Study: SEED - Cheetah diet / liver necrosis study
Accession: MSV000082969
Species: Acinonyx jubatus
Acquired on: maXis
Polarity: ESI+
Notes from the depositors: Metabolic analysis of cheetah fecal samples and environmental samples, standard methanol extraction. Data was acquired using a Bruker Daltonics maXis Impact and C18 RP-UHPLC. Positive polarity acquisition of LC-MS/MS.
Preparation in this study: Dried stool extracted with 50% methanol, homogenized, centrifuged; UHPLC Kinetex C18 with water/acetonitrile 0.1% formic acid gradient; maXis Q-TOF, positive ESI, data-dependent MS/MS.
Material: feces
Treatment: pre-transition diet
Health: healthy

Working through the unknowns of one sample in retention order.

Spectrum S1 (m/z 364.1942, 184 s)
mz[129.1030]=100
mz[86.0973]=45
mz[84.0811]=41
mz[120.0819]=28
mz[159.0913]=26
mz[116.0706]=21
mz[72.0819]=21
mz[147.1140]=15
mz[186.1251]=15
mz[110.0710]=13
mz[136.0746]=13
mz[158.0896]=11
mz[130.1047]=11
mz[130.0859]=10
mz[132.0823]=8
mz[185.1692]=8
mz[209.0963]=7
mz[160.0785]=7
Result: Low-mass fragments fit 129.1030 C6H13N2O+, 120.0819 C8H10N+, 116.0706 C5H10NO2+, 86.0973 C5H12N+, 84.0811 C5H10N+. Commonly read as 120.0819 (phenylalanine immonium), 86.0973 (leucine or isoleucine immonium), 84.0811 (lysine or pipecolate immonium), though other structures fit. No formula scored well. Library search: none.

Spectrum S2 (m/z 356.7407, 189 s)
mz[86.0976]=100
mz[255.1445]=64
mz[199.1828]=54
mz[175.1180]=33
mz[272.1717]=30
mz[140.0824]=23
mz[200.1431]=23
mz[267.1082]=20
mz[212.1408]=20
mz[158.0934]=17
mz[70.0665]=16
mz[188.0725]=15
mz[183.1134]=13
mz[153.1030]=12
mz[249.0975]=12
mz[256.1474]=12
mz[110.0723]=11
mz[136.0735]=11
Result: Low-mass fragments fit 153.1030 C8H13N2O+, 140.0824 C6H10N3O+. No formula scored well. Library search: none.

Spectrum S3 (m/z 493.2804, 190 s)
mz[493.2820]=100 precursor
mz[265.0867]=69 C17H13O3+
mz[155.1195]=21 C8H15N2O+
mz[251.0710]=20 C16H11O3+
mz[229.2022]=18
mz[464.2546]=16 C27H34N3O4+
mz[266.0891]=12
mz[214.1920]=9 C11H24N3O+
mz[419.1953]=8
mz[476.2561]=7 C28H34N3O4+
mz[322.1527]=6
mz[119.0492]=6 C8H7O+
mz[98.0983]=6
mz[169.1349]=6 C9H17N2O+
mz[212.1752]=6
mz[120.0571]=6
mz[120.0799]=5
mz[252.0762]=5
Result: [M+H]+ of C28H36N4O4; a weak lead is O=C1CC2NCCCNCCCCN(CCCN1)C(=O)C1c3c(cccc32)OC1c1ccc(O)cc1 or something close to it.
Structure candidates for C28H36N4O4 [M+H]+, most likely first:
0.27 O=C1C2c3cc(ccc3OC2c2ccc(O)cc2)C2CC(O)=NCCCN1CCCCNCCCN2
0.15 O=C1CC2NCCCNCCCCN(CCCN1)C(=O)C=Cc1ccc(O)c(c1)Oc1ccc2cc1
0.14 O=C1CC2NCCCNCCCCN(CCCN1)C(=O)C1c3c(cccc32)OC1c1ccc(O)cc1
0.44 other

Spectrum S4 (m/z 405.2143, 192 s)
mz[188.0717]=100 C11H10NO2+
mz[173.1293]=38 C8H17N2O2+
mz[205.0972]=27 C11H13N2O2+
mz[128.1082]=19 C7H14NO+
mz[146.0605]=18 C9H8NO+
mz[306.1436]=14
mz[159.0931]=12 C10H11N2+
mz[70.0664]=9 C4H8N+
mz[189.0730]=8
mz[260.1393]=8
mz[72.0819]=8 C4H10N+
mz[307.1460]=7
mz[130.0648]=7 C9H8N+
mz[308.1633]=7
mz[129.1036]=6 C6H13N2O+
mz[201.1278]=6 C14H17O+
mz[138.0916]=6 C8H12NO+
mz[288.1326]=5
Result: Likely CC(C)C(N)C(=O)NC(C(=O)NC(Cc1c[nH]c2ccccc12)C(=O)O)C(C)O or a close isomer (C20H28N4O5, [M+H]+).
Structure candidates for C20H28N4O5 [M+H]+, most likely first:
0.72 CC(C)C(N)C(=O)NC(C(=O)NC(Cc1c[nH]c2ccccc12)C(=O)O)C(C)O
0.28 other

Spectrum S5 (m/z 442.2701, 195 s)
mz[206.1187]=100 C12H16NO2+
mz[442.2693]=22 precursor
mz[205.1348]=16 C12H17N2O+
mz[277.1921]=14 C16H25N2O2+
mz[107.0498]=12 C7H7O+
mz[207.1212]=11
mz[294.2188]=9 C16H28N3O2+
mz[276.2059]=8
mz[220.1333]=7 C13H18NO2+
mz[425.2412]=7
mz[149.0604]=5 C9H9O2+
mz[72.0813]=4 C4H10N+
mz[223.1445]=4
Result: Likely formula C25H35N3O4 ([M+H]+, ion C25H36N3O4+).
Structure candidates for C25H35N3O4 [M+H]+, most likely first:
0.11 NCCCCN(CCCNC(=O)CCc1ccc(O)cc1)C(=O)CCc1ccc(O)cc1 (in silico)
0.05 O=C(CCc1ccc(O)cc1)NCCCCNCCCNC(=O)CCc1ccc(O)cc1 (in silico)
0.84 other

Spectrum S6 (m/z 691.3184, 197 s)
mz[309.1244]=100 C18H17N2O3+
mz[283.1462]=42 C17H19N2O2+
mz[120.0816]=39 C8H10N+
mz[175.0870]=39 C10H11N2O+
mz[310.1281]=30
mz[292.1000]=26 C6H18N3O10+
mz[527.2481]=25 C24H37N3O10+•
mz[219.1348]=22 C9H19N2O4+
mz[222.0772]=22 C11H12NO4+
mz[264.1024]=15 C17H14NO2+
mz[284.1481]=14
mz[136.0771]=13 C8H10NO+
mz[545.2615]=10
mz[249.0876]=10 C12H13N2O4+
mz[132.1034]=9 C6H14NO2+
mz[194.0825]=9 C10H12NO3+
mz[396.1551]=9
mz[205.0973]=9 C11H13N2O2+
Result: Ion formula probably C33H47N4O12+.

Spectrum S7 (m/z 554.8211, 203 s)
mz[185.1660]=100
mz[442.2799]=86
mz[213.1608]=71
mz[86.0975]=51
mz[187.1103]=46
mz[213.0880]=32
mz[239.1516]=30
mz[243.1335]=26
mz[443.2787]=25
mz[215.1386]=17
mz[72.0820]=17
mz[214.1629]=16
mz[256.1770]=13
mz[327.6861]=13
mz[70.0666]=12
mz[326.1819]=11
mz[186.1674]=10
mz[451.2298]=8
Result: Low-mass fragments fit 86.0975 C5H12N+. Commonly read as 86.0975 (leucine or isoleucine immonium), though other structures fit. No formula scored well. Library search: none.

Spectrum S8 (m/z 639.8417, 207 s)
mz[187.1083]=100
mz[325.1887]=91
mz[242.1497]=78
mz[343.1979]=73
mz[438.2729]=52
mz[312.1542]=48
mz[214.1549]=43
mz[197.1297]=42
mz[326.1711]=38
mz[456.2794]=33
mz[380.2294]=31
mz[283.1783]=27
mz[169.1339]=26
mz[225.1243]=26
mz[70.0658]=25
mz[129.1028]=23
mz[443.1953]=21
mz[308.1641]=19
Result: Low-mass fragments fit 129.1028 C6H13N2O+, 70.0658 C4H8N+. Commonly read as 70.0658 (proline immonium), though other structures fit. No formula scored well. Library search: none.

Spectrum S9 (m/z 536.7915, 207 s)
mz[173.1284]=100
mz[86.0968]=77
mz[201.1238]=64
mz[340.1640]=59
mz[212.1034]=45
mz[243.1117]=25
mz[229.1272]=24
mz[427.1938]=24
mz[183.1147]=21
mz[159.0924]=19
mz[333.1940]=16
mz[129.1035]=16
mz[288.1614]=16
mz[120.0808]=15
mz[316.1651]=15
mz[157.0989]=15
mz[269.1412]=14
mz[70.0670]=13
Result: Low-mass fragments fit 159.0924 C10H11N2+, 129.1035 C6H13N2O+, 120.0808 C8H10N+, 86.0968 C5H12N+. Commonly read as 159.0924 (tryptophan immonium), 120.0808 (phenylalanine immonium), 86.0968 (leucine or isoleucine immonium), though other structures fit. No formula scored well. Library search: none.

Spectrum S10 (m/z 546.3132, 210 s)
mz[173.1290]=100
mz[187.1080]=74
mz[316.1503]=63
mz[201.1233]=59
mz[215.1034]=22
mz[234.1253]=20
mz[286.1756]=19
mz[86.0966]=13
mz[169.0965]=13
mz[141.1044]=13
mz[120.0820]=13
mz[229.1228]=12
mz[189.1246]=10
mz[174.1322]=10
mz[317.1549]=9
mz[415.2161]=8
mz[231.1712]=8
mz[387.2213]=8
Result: Low-mass fragments fit 120.0820 C8H10N+, 86.0966 C5H12N+. No formula scored well. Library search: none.

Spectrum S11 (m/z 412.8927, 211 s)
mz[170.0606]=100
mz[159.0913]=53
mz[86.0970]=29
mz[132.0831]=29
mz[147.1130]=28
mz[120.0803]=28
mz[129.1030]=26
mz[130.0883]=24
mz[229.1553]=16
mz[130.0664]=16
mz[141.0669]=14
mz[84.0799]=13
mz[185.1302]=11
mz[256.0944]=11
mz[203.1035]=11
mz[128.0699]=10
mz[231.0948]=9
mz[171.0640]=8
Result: Low-mass fragments fit 147.1130 C6H15N2O2+, 141.0669 C6H9N2O2+, 130.0664 C9H8N+, 129.1030 C6H13N2O+, 86.0970 C5H12N+. Commonly read as 130.0664 (indole methylene), 86.0970 (leucine or isoleucine immonium), though other structures fit. No formula scored well. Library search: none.

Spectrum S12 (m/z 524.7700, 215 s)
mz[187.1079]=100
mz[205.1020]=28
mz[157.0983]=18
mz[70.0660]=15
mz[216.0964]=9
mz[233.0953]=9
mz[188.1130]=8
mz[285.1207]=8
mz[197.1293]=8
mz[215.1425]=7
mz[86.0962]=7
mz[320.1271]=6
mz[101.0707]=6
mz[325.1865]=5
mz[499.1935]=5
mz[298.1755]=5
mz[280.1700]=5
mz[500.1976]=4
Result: Low-mass fragments fit 157.0983 C7H13N2O2+, 101.0707 C4H9N2O+, 86.0962 C5H12N+, 70.0660 C4H8N+. No formula scored well. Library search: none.

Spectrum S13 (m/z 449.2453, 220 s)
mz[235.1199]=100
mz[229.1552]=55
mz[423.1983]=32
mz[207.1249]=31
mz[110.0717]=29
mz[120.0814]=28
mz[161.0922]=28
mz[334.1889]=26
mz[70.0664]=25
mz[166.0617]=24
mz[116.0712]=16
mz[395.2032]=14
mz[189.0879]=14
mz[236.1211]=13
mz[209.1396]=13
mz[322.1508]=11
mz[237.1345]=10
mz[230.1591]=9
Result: Likely magnesium adduct ion: MgC17H37N4O8+.

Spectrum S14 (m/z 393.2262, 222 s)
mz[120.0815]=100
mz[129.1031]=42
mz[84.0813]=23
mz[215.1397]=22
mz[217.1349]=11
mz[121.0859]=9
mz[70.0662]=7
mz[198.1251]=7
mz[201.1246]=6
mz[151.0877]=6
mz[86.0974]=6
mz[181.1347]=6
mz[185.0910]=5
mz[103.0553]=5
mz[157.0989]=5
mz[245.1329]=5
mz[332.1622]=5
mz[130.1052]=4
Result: Low-mass fragments fit 151.0877 C8H11N2O+, 129.1031 C6H13N2O+, 120.0815 C8H10N+, 103.0553 C8H7+, 86.0974 C5H12N+, 84.0813 C5H10N+. Commonly read as 120.0815 (phenylalanine immonium), 84.0813 (lysine or pipecolate immonium), though other structures fit. No formula scored well. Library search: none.

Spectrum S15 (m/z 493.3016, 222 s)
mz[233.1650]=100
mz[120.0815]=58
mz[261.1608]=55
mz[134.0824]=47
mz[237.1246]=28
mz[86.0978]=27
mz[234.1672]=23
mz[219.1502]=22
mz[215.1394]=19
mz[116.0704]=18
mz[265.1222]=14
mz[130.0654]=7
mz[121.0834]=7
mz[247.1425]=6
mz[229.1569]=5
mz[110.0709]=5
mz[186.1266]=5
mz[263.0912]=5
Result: Low-mass fragments fit 134.0824 C5H12NO3+, 130.0654 C9H8N+, 120.0815 C8H10N+. Commonly read as 120.0815 (phenylalanine immonium), though other structures fit. No formula scored well. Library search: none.
